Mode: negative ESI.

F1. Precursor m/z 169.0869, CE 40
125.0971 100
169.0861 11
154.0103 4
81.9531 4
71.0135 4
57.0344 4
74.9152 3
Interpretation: C9H13O3-; most likely C9H14O3 as [M-H]-. No structure assigned. This scan alone may not settle the call. Estimated probability 0.84. The spectrum may be mixed. Eluted at 22.6 min.
Peak assignments: 71.0135 C3H3O2- (loss of C6H10O) | 125.0971 C8H13O- (loss of CO2) | 169.0861 precursor

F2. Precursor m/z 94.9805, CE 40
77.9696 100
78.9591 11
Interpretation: Reads as inorganic or metal-containing ion. Estimated probability 0.65. Eluted at 22.6 min.

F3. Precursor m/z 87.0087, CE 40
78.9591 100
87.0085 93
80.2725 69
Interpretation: Ion formula C3H3O3-; adduct and structure open. This scan alone may not settle the call. The spectrum may be mixed. Eluted at 22.6 min.

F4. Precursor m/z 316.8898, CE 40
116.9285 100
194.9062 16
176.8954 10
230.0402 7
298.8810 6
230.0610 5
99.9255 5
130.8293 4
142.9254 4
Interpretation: Reads as inorganic or metal-containing ion. Estimated probability 0.80. Eluted at 22.6 min.

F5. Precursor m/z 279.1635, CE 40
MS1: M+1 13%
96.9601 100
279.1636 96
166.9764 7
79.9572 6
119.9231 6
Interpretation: Best ion formula, uncertain: C13H27O4S-. Likely class: Organic sulfuric acids and derivatives. Estimated probability 0.63. Eluted at 22.6 min.
Ranked candidates for C13H28O4S [M-H]-: tridecyl hydrogen sulfate, CCCCCCCCCCCCCOS(=O)(=O)O, p=0.28 | none of these, p=0.72
Peak assignments: 96.9601 HO4S- | 279.1636 precursor

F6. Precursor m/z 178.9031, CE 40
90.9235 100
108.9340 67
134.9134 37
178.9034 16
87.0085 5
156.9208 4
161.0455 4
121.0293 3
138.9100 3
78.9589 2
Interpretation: Reads as inorganic or metal-containing ion. Estimated probability 0.80. Eluted at 22.6 min.

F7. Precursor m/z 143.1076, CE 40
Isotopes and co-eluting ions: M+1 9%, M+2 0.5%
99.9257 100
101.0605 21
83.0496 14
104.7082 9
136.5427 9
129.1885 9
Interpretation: C8H15O2-; most likely C8H16O2 as [M-H]-. No structure assigned. Some main peaks are unassigned, so the spectrum may be mixed. Eluted at 22.6 min.

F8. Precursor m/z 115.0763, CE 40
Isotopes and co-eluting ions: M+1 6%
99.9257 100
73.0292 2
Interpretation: C6H11O2-; most likely C6H12O2 as [M-H]-. No structure assigned. Some main peaks are unassigned, so the spectrum may be mixed. Eluted at 22.6 min.

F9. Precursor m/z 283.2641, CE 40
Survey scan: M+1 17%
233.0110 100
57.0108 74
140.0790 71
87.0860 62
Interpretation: Ion formula C18H35O2-; adduct and structure open. Some main peaks are unassigned, so the spectrum may be mixed. Eluted at 22.6 min.

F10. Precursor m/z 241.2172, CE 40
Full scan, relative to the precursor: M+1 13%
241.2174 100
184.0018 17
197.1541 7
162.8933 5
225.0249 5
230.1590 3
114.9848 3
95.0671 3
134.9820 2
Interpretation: C15H29O2-; most likely C15H30O2 as [M-H]-. No structure assigned. Eluted at 22.6 min.

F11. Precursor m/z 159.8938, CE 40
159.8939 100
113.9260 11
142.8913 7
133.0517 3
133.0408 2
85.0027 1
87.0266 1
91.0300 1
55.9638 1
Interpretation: Reads as inorganic or metal-containing ion. This scan alone may not settle the call. Estimated probability 0.78. Eluted at 22.6 min.

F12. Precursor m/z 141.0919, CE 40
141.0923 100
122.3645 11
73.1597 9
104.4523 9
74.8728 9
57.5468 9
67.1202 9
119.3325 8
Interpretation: Ion formula C8H13O2-; adduct and structure open. Possibly formed in the source. The spectrum may be mixed. Eluted at 22.6 min.

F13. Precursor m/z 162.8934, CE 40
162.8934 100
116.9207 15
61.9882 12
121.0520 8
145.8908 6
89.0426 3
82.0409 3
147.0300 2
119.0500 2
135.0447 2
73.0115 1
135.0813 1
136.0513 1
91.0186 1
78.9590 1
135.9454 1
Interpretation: No formula scored well. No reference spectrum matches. The spectrum may be mixed. Eluted at 22.6 min.

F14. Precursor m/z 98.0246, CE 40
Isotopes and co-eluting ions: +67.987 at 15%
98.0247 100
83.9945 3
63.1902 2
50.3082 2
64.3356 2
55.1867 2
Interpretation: Ion formula C4H4NO2-; adduct and structure open. This scan alone may not settle the call. Eluted at 22.6 min.

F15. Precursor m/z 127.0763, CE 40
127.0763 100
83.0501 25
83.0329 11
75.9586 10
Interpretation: C7H11O2-; most likely C7H12O2 as [M-H]-. No structure assigned. Estimated probability 0.89. The spectrum may be mixed. Eluted at 22.6 min.
Ranked candidates for C7H12O2 [M-H]-: 2-heptenoic acid, CCCCC=CC(=O)O, p=0.18 | Cyclohexanecarboxylic acid, O=C(O)C1CCCCC1, p=0.13 | 3-Methyl-2-hexenoic acid, CCCC(C)=CC(=O)O, p=0.07 | none of these, p=0.62
Peak assignments: 83.0501 C5H7O- (loss of C2H4O) | 127.0763 precursor

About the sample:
Acquired on: Thermo Q Exactive HF-X Orbitrap
Preparation in this study: Tissue (10 mg) extracted in 80% methanol with heavy-labelled internal standards; HILIC ZIC-pHILIC pH 9; Q Exactive HF-X, positive/negative polarity switching, full MS; pooled QC injected regularly.
Method: data-dependent MS/MS, negative mode
Run type: pooled QC
This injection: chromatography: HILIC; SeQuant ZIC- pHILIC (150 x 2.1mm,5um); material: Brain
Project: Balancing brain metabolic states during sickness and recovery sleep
